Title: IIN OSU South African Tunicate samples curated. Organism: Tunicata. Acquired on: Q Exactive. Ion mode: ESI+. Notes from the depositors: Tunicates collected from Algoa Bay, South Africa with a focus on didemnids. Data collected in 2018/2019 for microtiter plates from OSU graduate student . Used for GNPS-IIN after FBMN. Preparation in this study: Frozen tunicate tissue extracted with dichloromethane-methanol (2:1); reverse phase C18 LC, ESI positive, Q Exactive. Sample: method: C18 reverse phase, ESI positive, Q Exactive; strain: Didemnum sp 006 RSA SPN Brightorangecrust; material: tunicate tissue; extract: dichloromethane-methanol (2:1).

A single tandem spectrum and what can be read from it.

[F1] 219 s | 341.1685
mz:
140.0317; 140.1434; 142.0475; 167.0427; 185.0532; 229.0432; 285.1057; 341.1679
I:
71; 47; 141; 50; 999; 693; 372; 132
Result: Ion formula probably C14H26N2NaO6+.
Fragment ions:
  140.0317: C4H7NNaO3+
  140.1434: C9H18N+
  142.0475: C4H9NNaO3+
  167.0427: C5H8N2NaO3+
  185.0532: C5H10N2NaO4+
  229.0432: C6H10N2NaO6+
  285.1057: C10H18N2NaO6+ (C4H8 lost)
  341.1679: C14H26N2NaO6+ precursor
Structure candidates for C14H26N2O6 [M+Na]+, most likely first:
  2,4-bis[(2-methylpropan-2-yl)oxycarbonylamino]butanoic acid, CC(C)(C)OC(=O)NCCC(NC(=O)OC(C)(C)C)C(=O)O 0.16
  CC(C)(C)OC(=O)CCC(NNC(=O)OC(C)(C)C)C(=O)O 0.07
  CC(C)(C)OC(=O)NCC(CNC(=O)OC(C)(C)C)C(=O)O 0.05
  not listed 0.72
